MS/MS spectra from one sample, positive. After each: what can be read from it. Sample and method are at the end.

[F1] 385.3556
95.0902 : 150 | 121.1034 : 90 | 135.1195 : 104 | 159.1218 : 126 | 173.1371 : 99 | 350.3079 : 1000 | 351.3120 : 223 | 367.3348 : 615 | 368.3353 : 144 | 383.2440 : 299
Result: Formula: undetermined. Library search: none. Retention 5.4 min.

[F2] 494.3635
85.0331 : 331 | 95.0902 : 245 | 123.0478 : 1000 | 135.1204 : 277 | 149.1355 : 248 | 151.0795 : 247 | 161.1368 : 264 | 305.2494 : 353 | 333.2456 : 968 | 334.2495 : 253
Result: Formula: undetermined. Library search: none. Retention 5.6 min.

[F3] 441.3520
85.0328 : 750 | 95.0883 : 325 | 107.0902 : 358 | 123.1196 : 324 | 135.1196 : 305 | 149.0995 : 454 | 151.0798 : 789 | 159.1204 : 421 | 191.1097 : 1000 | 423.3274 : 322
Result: Formula: undetermined. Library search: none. Retention 5.9 min.

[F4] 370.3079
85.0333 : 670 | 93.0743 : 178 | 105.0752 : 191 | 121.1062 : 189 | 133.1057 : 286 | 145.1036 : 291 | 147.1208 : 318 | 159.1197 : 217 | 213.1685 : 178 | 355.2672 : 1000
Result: Formula: undetermined. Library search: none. Retention 6.0 min.

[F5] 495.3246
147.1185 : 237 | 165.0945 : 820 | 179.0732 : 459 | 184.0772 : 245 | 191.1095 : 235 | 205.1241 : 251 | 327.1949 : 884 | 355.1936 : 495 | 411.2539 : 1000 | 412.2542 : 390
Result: Formula: undetermined. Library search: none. Retention 6.4 min.

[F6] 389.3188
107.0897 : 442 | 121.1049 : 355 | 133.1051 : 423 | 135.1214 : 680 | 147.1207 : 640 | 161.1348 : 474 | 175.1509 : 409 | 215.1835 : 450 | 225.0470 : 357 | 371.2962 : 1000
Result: Formula: undetermined. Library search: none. Retention 7.1 min.

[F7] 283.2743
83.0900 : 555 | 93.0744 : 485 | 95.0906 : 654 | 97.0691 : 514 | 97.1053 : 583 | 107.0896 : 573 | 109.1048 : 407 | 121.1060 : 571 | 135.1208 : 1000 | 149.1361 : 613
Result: Tentative composition C17H35N2O+. This spectrum alone may not be enough to confirm it. Much of the strong signal is not assigned to this ion. Retention 7.3 min.

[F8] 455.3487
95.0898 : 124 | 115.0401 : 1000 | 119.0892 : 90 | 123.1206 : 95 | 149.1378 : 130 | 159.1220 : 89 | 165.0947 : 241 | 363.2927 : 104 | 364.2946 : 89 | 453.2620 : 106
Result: Formula: undetermined. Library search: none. Retention 7.3 min.

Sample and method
Source: Mus musculus
Instrument: impact
Infection phase: post
Health: healthy
Treatment: uninfected control
Method: LC-MS C18 positive ESI, maXis Impact
Extract: 50% methanol
Latitude and longitude as deposited: 32.84 N, 117.26 W
Material: feces
Time: day 3 post-infection
MassIVE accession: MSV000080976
